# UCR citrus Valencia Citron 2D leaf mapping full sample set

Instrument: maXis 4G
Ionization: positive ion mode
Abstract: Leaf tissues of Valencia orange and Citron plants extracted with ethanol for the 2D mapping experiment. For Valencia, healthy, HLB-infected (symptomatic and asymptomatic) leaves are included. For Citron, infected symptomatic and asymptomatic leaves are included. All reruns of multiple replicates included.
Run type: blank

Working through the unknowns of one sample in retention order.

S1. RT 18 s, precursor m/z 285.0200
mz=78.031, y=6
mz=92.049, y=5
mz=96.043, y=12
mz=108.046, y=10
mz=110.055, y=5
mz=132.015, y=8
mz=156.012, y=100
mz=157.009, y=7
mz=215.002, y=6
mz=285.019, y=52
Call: Tentatively Sulfaclozine, Nc1ccc(S(=O)(=O)Nc2cncc(Cl)n2)cc1 or a related isomer (C10H9ClN4O2S, [M+H]+). (p = 0.60).
Assigned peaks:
285.019 C10H10ClN4O2S+ precursor
215.002 C8H8ClN2OS+ loss of C2H2N2O
156.012 C6H6NO2S+ loss of C4H4ClN3
96.043 C5H6NO+ loss of C5H4ClN3OS
92.049 C6H6N+ loss of C4H4ClN3O2S
Chance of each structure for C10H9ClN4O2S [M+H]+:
0.30 Sulfachloropyridazine, Nc1ccc(S(=O)(=O)Nc2ccc(Cl)nn2)cc1
0.30 Sulfaclozine, Nc1ccc(S(=O)(=O)Nc2cncc(Cl)n2)cc1
0.40 other

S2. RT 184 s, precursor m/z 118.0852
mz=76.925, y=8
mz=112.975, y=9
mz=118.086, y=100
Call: The ion is C5H12NO2+. This scan alone may not settle the call.

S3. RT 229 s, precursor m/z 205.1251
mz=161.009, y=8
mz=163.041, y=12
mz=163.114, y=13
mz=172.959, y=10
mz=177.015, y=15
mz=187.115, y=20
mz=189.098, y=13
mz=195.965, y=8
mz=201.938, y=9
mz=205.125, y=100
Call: Losses from the precursor: H2O to 187.115, C2H2O to 163.114. No formula scored well. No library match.

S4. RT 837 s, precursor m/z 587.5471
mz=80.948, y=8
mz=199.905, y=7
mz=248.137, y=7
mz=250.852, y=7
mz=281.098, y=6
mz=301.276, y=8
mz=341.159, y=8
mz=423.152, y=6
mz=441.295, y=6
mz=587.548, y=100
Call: The ion is C36H72N2NaO2+. Another ion of the same compound would help confirm this.

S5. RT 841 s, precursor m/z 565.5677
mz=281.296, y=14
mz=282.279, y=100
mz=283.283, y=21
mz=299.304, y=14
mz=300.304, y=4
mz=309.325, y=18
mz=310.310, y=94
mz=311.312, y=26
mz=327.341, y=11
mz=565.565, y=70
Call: Likely N-[2-(hexadecanoylamino)ethyl]octadecanamide, CCCCCCCCCCCCCCCCCC(=O)NCCNC(=O)CCCCCCCCCCCCCCC or a close isomer (C36H72N2O2, [M+H]+). Likely class: Fatty Acyls. (p = 0.73).
Assigned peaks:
565.565 C36H73N2O2+ precursor
310.310 C20H40NO+
309.325 C20H41N2+
299.304 C18H39N2O+
282.279 C18H36NO+
281.296 C18H37N2+
Chance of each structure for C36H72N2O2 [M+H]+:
0.73 N-[2-(hexadecanoylamino)ethyl]octadecanamide, CCCCCCCCCCCCCCCCCC(=O)NCCNC(=O)CCCCCCCCCCCCCCC
0.27 other
